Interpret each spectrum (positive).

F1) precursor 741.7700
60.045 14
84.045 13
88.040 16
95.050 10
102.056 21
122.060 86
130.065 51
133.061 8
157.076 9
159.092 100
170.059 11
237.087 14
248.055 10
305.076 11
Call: Small ions: 159.092 C10H11N2+, 157.076 C10H9N2+, 130.065 C9H8N+, 102.056 C4H8NO2+, 95.050 C6H7O+, 88.040 C3H6NO2+, 84.045 C4H6NO+, 60.045 C2H6NO+. Possible markers: 159.092 (tryptophan immonium), 130.065 (indole methylene). Formula: undetermined. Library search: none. Elutes at 2939 s.

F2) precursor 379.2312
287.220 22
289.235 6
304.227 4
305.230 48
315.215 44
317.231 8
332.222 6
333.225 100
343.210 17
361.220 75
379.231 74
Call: Best ion formula, uncertain: C21H32NO5+. The selected precursor is its M+1 isotope peak. Elutes at 2942 s.

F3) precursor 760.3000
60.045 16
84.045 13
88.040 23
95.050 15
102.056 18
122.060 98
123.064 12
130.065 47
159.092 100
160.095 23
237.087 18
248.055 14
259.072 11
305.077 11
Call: Small ions: 159.092 C10H11N2+, 130.065 C9H8N+, 102.056 C4H8NO2+, 95.050 C6H7O+, 88.040 C3H6NO2+, 84.045 C4H6NO+, 60.045 C2H6NO+. Possible markers: 159.092 (tryptophan immonium), 130.065 (indole methylene). Formula: undetermined. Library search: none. Elutes at 2944 s.

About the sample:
Source: Streptomyces coelicolor
Mass spectrometer: Diones UltiMate 3000
Preparation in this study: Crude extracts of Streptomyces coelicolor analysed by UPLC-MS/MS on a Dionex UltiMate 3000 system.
Study: Streptomyces data August 2019
MassIVE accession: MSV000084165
